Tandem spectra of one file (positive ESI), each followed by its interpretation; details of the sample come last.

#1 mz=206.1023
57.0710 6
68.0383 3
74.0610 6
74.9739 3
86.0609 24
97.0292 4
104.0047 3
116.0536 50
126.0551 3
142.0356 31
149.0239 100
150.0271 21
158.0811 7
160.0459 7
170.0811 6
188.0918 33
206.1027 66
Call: Fragments with one fitting formula: 86.0609 C4H8NO+. Elutes at 12.0 min.

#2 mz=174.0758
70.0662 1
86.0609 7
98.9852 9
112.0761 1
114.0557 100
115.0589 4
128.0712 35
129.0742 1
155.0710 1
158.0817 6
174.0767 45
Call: Fragments with one fitting formula: 158.0817 C7H12NO3+, 128.0712 C6H10NO2+, 114.0557 C5H8NO2+, 86.0609 C4H8NO+. Elutes at 12.2 min.

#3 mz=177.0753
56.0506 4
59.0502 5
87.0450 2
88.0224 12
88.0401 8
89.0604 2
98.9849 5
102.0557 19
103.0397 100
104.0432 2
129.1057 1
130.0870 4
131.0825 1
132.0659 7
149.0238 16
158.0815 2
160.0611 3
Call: Fragments with one fitting formula: 132.0659 C5H10NO3+, 103.0397 C4H7O3+, 102.0557 C4H8NO2+. Elutes at 12.3 min.

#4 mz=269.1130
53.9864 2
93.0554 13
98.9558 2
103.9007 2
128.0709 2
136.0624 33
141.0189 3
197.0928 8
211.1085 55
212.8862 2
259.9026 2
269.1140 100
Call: Fragments with one fitting formula: 141.0189 C6H5O4+, 136.0624 C5H6N5+, 93.0554 C3H9O3+. Possible markers: 136.0624 (protonated adenine). Elutes at 13.6 min.

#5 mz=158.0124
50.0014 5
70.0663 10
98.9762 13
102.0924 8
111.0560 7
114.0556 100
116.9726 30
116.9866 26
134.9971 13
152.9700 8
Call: No annotation. Elutes at 13.6 min.

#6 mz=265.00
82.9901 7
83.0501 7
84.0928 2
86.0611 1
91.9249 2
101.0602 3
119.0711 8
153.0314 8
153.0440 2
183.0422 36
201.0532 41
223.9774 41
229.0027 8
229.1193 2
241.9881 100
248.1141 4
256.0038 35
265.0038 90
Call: No confident match or formula. Elutes at 14.3 min.

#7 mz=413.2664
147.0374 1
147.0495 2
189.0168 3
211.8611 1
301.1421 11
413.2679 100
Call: No confident match or formula. Elutes at 16.8 min.

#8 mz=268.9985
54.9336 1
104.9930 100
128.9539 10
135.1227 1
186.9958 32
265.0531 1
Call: Probably not a sample metabolite as such: salt cluster ion, C6H9O6Na4+. Elutes at 17.3 min.

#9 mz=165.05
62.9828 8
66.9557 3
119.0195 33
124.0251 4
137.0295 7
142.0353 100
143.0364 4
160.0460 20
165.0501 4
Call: Probably not a sample metabolite as such: magnesium adduct ion, MgC6H9N2O2+. Elutes at 22.4 min.

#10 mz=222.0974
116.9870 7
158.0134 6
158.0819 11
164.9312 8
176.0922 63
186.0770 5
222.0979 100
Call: Fragments with one fitting formula: 158.0819 C7H12NO3+. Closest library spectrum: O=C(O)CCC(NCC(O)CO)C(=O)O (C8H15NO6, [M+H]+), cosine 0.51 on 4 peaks; too weak to name it. Elutes at 23.4 min.

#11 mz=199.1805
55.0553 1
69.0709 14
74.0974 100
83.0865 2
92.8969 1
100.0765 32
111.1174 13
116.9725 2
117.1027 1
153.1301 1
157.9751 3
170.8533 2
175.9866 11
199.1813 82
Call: Fragments with one fitting formula: 111.1174 C8H15+, 100.0765 C5H10NO+. Elutes at 24.9 min.

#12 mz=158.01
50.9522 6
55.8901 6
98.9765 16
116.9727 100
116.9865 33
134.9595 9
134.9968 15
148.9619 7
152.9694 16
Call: Reads as inorganic or metal-containing ion. Elutes at 32.1 min.

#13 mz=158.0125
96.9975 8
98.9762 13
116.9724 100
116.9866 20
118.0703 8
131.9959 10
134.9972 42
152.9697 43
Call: Reads as inorganic or metal-containing ion. Elutes at 32.3 min.

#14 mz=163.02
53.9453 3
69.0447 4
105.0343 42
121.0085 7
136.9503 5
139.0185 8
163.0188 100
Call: No annotation. Elutes at 33.4 min.

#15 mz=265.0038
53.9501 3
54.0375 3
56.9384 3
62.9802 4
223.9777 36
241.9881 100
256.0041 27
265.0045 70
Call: Probably not a sample metabolite as such: iron adduct ion, FeC10H11NO4+. Elutes at 33.5 min.

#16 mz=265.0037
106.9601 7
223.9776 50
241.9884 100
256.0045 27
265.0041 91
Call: Probably not a sample metabolite as such: iron adduct ion, FeC10H11NO4+. Elutes at 34.4 min.

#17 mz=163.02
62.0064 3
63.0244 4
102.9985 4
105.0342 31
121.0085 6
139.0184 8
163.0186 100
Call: Not annotated. Elutes at 34.6 min.

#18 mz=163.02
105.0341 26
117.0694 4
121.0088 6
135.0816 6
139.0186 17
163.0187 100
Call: Unknown. Elutes at 39.2 min.

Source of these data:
Organism: Pseudomonas_sp
Mass spectrometer: Q Exactive
Preparation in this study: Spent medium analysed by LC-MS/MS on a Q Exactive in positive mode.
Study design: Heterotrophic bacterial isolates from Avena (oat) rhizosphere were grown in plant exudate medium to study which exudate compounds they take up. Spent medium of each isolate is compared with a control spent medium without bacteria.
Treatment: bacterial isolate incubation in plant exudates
Strain: URHB0015
Material: spent medium
Method: Q Exactive, positive mode, LC-MS/MS
Data set: Avena isolates exudates uptake
MassIVE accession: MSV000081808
